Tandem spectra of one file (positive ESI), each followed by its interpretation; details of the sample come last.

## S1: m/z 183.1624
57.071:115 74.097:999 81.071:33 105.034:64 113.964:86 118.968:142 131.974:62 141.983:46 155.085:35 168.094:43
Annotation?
Low-mass fragments fit 74.097 C4H12N+. RT = 10.2 min

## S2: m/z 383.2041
57.071:75[C4H9+] 74.097:60 80.949:108 89.060:73[C4H9O2+] 121.065:100[C8H9O+] 267.122:87[C12H20NaO5+] 302.145:45 327.141:156[C14H24NaO7+] 383.204:999[precursor]
What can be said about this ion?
[M+Na]+ of C18H32O7; best candidate, uncertain: Tributyl citrate, CCCCOC(=O)CC(O)(CC(=O)OCCCC)C(=O)OCCCC. RT = 10.2 min.
Candidates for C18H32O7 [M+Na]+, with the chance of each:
0.64 Tributyl citrate, CCCCOC(=O)CC(O)(CC(=O)OCCCC)C(=O)OCCCC
0.06 tris(2-methylpropyl) 2-hydroxypropane-1,2,3-tricarboxylate, CC(C)COC(=O)CC(O)(CC(=O)OCC(C)C)C(=O)OCC(C)C
0.30 other

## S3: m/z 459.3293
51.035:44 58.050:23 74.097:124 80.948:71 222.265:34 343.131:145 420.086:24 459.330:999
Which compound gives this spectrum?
Ion formula probably C23H48NaO7+. Another ion of the same compound would help confirm this. RT = 10.2 min

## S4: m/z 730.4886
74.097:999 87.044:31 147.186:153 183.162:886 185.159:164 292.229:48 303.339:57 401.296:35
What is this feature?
Ranked ion formulas (unconfirmed): C42H68NO9+ (score 0.51, explains 62%). The first would be C42H67NO9 as [M+H]+. Under C42H68NO9+: peaks explained: 292.229 C18H30NO2+, 74.097 C4H12N+. RT = 10.3 min

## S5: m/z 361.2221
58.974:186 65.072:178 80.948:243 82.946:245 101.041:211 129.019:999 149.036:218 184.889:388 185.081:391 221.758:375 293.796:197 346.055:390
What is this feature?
Tributyl citrate, CCCCOC(=O)CC(O)(CC(=O)OCCCC)C(=O)OCCCC or a close isomer (C18H32O7, [M+H]+). RT = 10.2 min

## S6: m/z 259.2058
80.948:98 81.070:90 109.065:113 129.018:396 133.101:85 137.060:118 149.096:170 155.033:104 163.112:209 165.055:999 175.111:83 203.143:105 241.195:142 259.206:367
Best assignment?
Ion formula probably C18H27O+. Much of the strong signal is not assigned to this ion. RT = 10.2 min

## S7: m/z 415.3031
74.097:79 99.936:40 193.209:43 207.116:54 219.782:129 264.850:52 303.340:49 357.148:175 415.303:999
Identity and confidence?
Composition C21H44NaO6+; not identified further. Another ion of the same compound would help confirm this. RT = 10.3 min

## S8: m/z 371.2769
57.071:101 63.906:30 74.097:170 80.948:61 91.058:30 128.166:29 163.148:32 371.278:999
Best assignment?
Ion formula probably C19H40NaO5+. Another ion of the same compound would help confirm this. RT = 10.3 min

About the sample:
Source given for the study: environmental samples
Mass spectrometer: Q Exactive HF
Preparation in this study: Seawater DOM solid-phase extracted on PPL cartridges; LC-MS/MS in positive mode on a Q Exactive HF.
Setting: incubation experiment E2
Method: LC-MS/MS positive mode, Q Exactive HF
Material: seawater dissolved organic matter
Extract: PPL solid-phase extraction
Dataset: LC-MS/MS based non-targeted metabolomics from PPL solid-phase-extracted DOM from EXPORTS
